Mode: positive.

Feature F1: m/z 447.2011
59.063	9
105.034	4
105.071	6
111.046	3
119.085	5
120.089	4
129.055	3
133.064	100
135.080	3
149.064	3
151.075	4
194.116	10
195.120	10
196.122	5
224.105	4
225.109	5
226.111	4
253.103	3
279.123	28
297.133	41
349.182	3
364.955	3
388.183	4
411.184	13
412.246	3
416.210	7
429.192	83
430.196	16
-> Ion C24H31O8+, likely [M+H]+ of C24H30O8; structure open. Confidence 0.89. Retention 0.6 min.
Peak formulas, by exact mass: m/z 119.085 C9H11+; m/z 133.064 C9H9O+; m/z 279.123 C15H19O5+ loss of C9H12O3; m/z 297.133 C15H21O6+ loss of C9H10O2; m/z 429.192 C24H29O7+ loss of H2O

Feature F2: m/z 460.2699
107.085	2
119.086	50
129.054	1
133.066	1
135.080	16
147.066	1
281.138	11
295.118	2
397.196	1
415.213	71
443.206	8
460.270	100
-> Tentative composition C26H38NO6+. Confidence 0.59. Retention 0.6 min.
Peak formulas, by exact mass: m/z 119.086 C9H11+; m/z 135.080 C9H11O+; m/z 281.138 C15H21O5+ loss of C11H17NO; m/z 415.213 C24H31O6+ loss of C2H7N; m/z 460.270 precursor

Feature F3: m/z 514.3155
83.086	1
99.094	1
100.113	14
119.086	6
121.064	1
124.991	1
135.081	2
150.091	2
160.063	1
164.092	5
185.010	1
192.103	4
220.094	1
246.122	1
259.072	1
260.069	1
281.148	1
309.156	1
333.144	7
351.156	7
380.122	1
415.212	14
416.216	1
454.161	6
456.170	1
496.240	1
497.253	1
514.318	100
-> By mass alone: 119.086 C9H11+, 100.113 C6H14N+, 83.086 C6H11+. Retention 0.7 min.

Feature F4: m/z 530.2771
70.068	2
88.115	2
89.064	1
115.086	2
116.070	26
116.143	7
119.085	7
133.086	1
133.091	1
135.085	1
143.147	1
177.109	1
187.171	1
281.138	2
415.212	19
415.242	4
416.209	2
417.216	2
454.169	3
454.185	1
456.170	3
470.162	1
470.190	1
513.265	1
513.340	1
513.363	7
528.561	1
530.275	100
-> By mass alone: 116.143 C7H18N+, 116.070 C5H10NO2+, 115.086 C5H11N2O+. Retention 0.7 min.

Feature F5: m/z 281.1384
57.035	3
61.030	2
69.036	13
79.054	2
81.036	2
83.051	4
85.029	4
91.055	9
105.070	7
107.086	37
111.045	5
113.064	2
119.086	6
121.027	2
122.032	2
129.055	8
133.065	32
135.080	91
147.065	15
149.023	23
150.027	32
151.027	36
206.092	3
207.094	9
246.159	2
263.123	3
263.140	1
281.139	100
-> Ion C15H21O5+, likely [M+H]+ of C15H20O5; structure open. Confidence 0.75. Retention 0.7 min.
Peak formulas, by exact mass: m/z 91.055 C7H7+ loss of C8H14O5; m/z 105.070 C8H9+ loss of C7H12O5; m/z 107.086 C8H11+ loss of C7H10O5; m/z 111.045 C6H7O2+ loss of C9H14O3; m/z 119.086 C9H11+ loss of C6H10O5; m/z 129.055 C6H9O3+ loss of C9H12O2; m/z 133.065 C9H9O+ loss of C6H12O4; m/z 135.080 C9H11O+ loss of C6H10O4; m/z 147.065 C6H11O4+ loss of C9H10O; m/z 149.023 C8H5O3+ loss of C7H16O2; m/z 281.139 precursor

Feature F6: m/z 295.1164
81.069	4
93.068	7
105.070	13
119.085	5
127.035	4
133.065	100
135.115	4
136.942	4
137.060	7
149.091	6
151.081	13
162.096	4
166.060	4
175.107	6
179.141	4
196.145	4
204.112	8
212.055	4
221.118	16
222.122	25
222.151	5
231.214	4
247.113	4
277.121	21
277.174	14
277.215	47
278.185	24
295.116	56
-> Tentative composition C15H19O6+. Retention 0.7 min.

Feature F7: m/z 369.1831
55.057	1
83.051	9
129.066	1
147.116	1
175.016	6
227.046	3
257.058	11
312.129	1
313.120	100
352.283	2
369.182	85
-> Tentative composition C21H25N2O4+. Confidence 0.73. Retention 0.8 min.
Peak formulas, by exact mass: m/z 313.120 C17H17N2O4+ loss of C4H8; m/z 369.182 precursor

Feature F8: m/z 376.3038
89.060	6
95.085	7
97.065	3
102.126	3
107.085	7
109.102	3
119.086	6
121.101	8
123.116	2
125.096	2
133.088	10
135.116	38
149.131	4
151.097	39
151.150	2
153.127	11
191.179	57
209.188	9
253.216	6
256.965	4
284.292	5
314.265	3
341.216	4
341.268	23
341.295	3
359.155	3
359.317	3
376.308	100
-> Tentative composition C20H42NO5+. Confidence 0.75. Retention 0.8 min.
Peak formulas, by exact mass: m/z 95.085 C7H11+; m/z 97.065 C6H9O+; m/z 107.085 C8H11+; m/z 109.102 C8H13+; m/z 119.086 C9H11+; m/z 121.101 C9H13+; m/z 135.116 C10H15+; m/z 151.097 C6H15O4+; m/z 153.127 C10H17O+; m/z 191.179 C14H23+ loss of C6H19NO5; m/z 341.268 C20H37O4+ loss of H2O + NH3; m/z 376.308 precursor

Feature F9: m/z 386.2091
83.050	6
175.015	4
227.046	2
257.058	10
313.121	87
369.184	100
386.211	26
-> Tentative composition C19H33NO5P+. Confidence 0.57. Retention 0.8 min.
Peak formulas, by exact mass: m/z 175.015 C6H8O4P+; m/z 257.058 C11H14O5P+ loss of C8H19N; m/z 313.121 C15H22O5P+ loss of C4H11N; m/z 369.184 C19H30O5P+ loss of NH3; m/z 386.211 precursor

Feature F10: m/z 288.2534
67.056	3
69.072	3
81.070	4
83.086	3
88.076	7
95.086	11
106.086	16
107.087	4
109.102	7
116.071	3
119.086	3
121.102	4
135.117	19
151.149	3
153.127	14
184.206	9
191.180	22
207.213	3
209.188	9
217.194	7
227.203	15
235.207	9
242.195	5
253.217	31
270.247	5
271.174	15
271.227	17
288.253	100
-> [M+H]+ of C16H33NO3; a weak lead is Lauryl diethanolamide, CCCCCCCCCCCC(=O)N(CCO)CCO or something close to it. Class: Fatty Acyls. Confidence 0.63. Retention 0.9 min.
Possible structures for C16H33NO3 [M+H]+ (probability): Lauryl diethanolamide, CCCCCCCCCCCC(=O)N(CCO)CCO 0.63; not listed 0.37
Peak formulas, by exact mass: m/z 81.070 C6H9+; m/z 83.086 C6H11+; m/z 88.076 C4H10NO+; m/z 95.086 C7H11+ loss of C9H23NO3; m/z 106.086 C4H12NO2+ loss of C12H22O; m/z 109.102 C8H13+ loss of C8H21NO3; m/z 116.071 C5H10NO2+ loss of C11H24O; m/z 119.086 C9H11+ loss of C7H23NO3; m/z 121.102 C9H13+ loss of C7H21NO3; m/z 135.117 C10H15+ loss of C6H19NO3; m/z 151.149 C11H19+ loss of C5H15NO3; m/z 153.127 C10H17O+ loss of C6H17NO2; m/z 184.206 C12H26N+ loss of C4H8O3; m/z 191.180 C14H23+ loss of C2H11NO3; m/z 217.194 C16H25+ loss of H9NO3; m/z 235.207 C16H27O+ loss of 2 H2O + NH3; m/z 253.217 C16H29O2+ loss of H2O + NH3; m/z 271.227 C16H31O3+ loss of NH3; m/z 288.253 precursor

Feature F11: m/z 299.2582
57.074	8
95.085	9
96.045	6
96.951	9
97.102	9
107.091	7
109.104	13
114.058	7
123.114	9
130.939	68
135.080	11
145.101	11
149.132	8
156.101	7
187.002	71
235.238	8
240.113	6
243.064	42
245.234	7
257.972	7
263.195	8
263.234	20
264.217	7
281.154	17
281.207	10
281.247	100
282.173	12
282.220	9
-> Ion C18H35O3+, likely [M+H]+ of C18H34O3; structure open. Retention 0.9 min.

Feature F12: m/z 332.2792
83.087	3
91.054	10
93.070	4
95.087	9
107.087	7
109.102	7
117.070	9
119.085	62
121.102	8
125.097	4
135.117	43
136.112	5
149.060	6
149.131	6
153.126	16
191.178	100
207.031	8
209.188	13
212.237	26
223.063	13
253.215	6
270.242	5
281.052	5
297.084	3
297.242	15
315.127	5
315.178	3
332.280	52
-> Tentative composition C18H38NO4+. Confidence 0.75. Retention 0.9 min.
Peak formulas, by exact mass: m/z 91.054 C7H7+; m/z 93.070 C7H9+; m/z 95.087 C7H11+; m/z 107.087 C8H11+; m/z 109.102 C8H13+; m/z 117.070 C9H9+; m/z 119.085 C9H11+; m/z 121.102 C9H13+; m/z 125.097 C8H13O+; m/z 135.117 C10H15+ loss of C8H23NO4; m/z 212.237 C14H30N+ loss of C4H8O4; m/z 253.215 C16H29O2+ loss of C2H9NO2; m/z 270.242 C16H32NO2+ loss of C2H6O2; m/z 297.242 C18H33O3+ loss of H2O + NH3; m/z 332.280 precursor

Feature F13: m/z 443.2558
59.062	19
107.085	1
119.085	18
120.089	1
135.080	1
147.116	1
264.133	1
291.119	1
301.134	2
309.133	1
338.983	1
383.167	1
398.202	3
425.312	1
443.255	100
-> By mass alone: 147.116 C11H15+, 119.085 C9H11+. Retention 0.9 min.

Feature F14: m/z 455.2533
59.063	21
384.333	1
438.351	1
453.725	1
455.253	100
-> The ion is C26H35N2O5+. This ion alone may not settle the call. Retention 0.9 min.

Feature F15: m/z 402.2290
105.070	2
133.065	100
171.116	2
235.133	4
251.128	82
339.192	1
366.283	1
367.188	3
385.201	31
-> Tentative composition C23H32NO5+. Confidence 0.67. Retention 0.9 min.
Peak formulas, by exact mass: m/z 133.065 C9H9O+; m/z 235.133 C14H19O3+ loss of C9H13NO2; m/z 251.128 C14H19O4+ loss of C9H13NO; m/z 385.201 C23H29O5+ loss of NH3

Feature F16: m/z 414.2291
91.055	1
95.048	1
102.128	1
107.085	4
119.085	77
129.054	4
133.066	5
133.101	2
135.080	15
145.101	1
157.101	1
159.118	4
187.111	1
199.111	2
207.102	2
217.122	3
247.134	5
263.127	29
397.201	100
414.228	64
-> Ion C24H32NO5+, likely [M+NH4]+ of C24H28O5; structure open. Confidence 0.88. Retention 1.0 min.
Peak formulas, by exact mass: m/z 107.085 C8H11+; m/z 119.085 C9H11+; m/z 133.066 C9H9O+; m/z 135.080 C9H11O+; m/z 247.134 C15H19O3+ loss of C9H13NO2; m/z 263.127 C15H19O4+ loss of C9H13NO; m/z 397.201 C24H29O5+ loss of NH3; m/z 414.228 precursor

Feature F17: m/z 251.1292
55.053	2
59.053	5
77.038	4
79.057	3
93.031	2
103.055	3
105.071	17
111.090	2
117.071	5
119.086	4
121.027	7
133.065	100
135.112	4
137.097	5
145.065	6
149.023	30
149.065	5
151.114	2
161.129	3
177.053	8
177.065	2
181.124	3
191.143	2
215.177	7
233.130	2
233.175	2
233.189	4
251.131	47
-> Tentative composition C14H19O4+. This spectrum alone may not be enough to confirm it. Confidence 0.59. Retention 1.0 min.
Peak formulas, by exact mass: m/z 117.071 C9H9+ loss of C5H10O4; m/z 133.065 C9H9O+ loss of C5H10O3; m/z 145.065 C10H9O+ loss of C4H10O3; m/z 149.023 C8H5O3+ loss of C6H14O

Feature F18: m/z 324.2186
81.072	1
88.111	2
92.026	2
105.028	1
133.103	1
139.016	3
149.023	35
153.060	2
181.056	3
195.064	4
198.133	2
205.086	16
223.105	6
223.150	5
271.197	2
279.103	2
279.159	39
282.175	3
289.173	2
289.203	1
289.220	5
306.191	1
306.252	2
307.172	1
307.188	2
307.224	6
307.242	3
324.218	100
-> Tentative composition C18H30NO4+. A better scan would help confirm this. Confidence 0.88. Retention 1.0 min.
Peak formulas, by exact mass: m/z 88.111 C5H14N+; m/z 149.023 C8H5O3+ loss of C10H25NO; m/z 195.064 C10H11O4+ loss of C8H19N; m/z 223.150 C17H19+ loss of CH11NO4; m/z 279.159 C16H23O4+ loss of C2H7N; m/z 324.218 precursor

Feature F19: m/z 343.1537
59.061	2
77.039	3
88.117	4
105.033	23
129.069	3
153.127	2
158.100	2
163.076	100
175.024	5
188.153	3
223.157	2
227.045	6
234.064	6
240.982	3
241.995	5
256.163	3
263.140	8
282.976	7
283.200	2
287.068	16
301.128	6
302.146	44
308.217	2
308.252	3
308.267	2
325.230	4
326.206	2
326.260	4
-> Tentative composition C20H23O5+. This ion alone may not settle the call. Confidence 0.79. Retention 1.0 min.
Peak formulas, by exact mass: m/z 105.033 C7H5O+; m/z 163.076 C10H11O2+ loss of C10H12O3

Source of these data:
Species: Homo sapiens
Sample metadata: strain: HuH-7_Lok; material: HuH-7_Lok liver cell line cells; treatment: BSA-oleate; medium: delipidated serum DMEM; dose: 200 µM oleate for 24 h; genotype: non-targeting shRNA control
Title: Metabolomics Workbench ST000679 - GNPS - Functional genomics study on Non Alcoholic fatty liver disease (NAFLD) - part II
